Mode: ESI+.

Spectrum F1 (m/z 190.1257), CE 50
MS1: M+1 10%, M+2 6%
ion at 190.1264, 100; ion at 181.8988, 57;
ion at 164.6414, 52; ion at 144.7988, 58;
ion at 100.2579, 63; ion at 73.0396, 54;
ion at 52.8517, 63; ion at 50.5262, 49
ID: Composition C9H20NOS+; not identified further. A better scan would help confirm this. Some main peaks are unassigned, so the spectrum may be mixed. Retention 1034 s.

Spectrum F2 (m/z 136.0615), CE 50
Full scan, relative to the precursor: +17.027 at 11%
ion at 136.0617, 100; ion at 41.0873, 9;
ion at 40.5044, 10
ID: Ion formula probably C5H6N5+. A better scan would help confirm this. Retention 1035 s.

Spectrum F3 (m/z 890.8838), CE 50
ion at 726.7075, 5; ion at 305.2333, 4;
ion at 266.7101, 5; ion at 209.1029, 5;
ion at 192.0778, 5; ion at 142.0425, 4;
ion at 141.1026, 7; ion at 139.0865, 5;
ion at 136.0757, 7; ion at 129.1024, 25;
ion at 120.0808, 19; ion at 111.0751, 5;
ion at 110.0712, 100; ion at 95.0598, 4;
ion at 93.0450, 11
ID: Formula: undetermined. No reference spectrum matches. The spectrum may be mixed. Retention 1032 s.

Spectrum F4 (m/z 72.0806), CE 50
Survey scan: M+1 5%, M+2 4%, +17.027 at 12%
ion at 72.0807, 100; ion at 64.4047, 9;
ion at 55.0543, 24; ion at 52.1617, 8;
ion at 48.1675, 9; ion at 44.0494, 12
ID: Ion C4H10N+, likely [M+H]+ of C4H9N; structure open. Retention 1034 s.
Peak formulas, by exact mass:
  44.0494 = C2H6N+
  55.0543 = C4H7+
  72.0807 = C4H10N+ precursor
Ranked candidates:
  0.22 Pyrrolidine, C1CCNC1 as [M+H]+
  0.03 1-aminobutan-2-ol, CCC(O)CN as [M+H-H2O]+
  0.75 none of these

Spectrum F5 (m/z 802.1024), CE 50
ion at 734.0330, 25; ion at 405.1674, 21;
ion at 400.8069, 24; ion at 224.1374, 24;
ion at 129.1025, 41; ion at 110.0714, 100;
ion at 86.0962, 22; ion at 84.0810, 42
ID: Formula: undetermined. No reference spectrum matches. The spectrum may be mixed. Retention 1034 s.

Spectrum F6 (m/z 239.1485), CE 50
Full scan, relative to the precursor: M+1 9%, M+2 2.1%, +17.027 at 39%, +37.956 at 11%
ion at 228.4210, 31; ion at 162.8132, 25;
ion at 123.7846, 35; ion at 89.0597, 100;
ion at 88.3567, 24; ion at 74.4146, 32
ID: Composition C10H23O6+; not identified further. A better scan would help confirm this. Some main peaks are unassigned, so the spectrum may be mixed. Retention 1033 s.

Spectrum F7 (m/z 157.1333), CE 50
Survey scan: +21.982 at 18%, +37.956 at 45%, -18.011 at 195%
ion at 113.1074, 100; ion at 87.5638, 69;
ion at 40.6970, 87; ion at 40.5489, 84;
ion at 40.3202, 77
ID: Composition C8H17N2O+; not identified further. A better scan would help confirm this. Some main peaks are unassigned, so the spectrum may be mixed. Retention 1034 s.

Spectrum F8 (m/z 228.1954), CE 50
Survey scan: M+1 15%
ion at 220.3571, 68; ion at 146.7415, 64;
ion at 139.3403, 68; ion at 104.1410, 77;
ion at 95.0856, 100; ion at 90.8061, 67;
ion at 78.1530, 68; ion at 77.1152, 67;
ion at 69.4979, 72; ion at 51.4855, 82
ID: Composition C13H26NO2+; not identified further. A better scan would help confirm this. Some main peaks are unassigned, so the spectrum may be mixed. Retention 1033 s.

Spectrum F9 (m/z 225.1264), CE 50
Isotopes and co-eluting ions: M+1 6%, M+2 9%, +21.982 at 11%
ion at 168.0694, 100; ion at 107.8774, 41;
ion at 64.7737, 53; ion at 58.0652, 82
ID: Ion C8H21N2O3S+, likely [M+H]+ of C8H20N2O3S; structure open. Retention 1035 s.
Peak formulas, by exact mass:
  58.0652 = C3H8N+
  168.0694 = C5H14NO3S+

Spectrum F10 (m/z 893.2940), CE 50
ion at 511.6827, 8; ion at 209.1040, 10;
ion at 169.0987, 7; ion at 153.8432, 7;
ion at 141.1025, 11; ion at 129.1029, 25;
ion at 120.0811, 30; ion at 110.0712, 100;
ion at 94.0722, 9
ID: Formula: undetermined. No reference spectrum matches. The spectrum may be mixed. Retention 1033 s.

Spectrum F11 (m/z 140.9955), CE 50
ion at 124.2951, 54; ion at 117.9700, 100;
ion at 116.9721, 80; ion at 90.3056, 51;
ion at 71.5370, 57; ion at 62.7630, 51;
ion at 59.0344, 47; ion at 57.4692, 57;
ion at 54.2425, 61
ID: Likely inorganic or metal-containing ion. A better scan would help confirm this. Retention 1033 s.

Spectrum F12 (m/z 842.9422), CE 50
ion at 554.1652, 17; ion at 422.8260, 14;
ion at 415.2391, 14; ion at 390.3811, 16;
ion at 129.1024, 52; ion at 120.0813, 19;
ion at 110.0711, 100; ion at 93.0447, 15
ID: Formula: undetermined. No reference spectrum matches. The spectrum may be mixed. Retention 1034 s.

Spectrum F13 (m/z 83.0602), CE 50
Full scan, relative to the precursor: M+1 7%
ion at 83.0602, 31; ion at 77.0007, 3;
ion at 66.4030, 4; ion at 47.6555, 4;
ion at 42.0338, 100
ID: Composition C4H7N2+; not identified further. A better scan would help confirm this. Retention 1035 s.
Peak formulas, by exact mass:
  42.0338 = C2H4N+
  83.0602 = C4H7N2+ precursor

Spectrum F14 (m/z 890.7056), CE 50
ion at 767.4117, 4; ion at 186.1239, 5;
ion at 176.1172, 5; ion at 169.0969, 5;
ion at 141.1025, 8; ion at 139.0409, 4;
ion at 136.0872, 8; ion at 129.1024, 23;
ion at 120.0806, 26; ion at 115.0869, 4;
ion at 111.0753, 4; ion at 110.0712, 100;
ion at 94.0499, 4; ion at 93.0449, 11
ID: Formula: undetermined. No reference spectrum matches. The spectrum may be mixed. Retention 1033 s.

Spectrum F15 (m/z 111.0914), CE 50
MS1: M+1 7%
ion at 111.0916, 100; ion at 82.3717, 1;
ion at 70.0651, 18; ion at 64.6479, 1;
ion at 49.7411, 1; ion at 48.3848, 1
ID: Composition C6H11N2+; not identified further. A better scan would help confirm this. Retention 1034 s.
Peak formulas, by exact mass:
  70.0651 = C4H8N+
  111.0916 = C6H11N2+ precursor

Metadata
Instrument: Thermo Orbitrap Exploris 240
Run type: pooled QC
Run details: chromatography: HILIC; Atlantis Premier BEH Z-HILIC (100 x 2.1mm, 1.7um); material: Red blood cells
Project: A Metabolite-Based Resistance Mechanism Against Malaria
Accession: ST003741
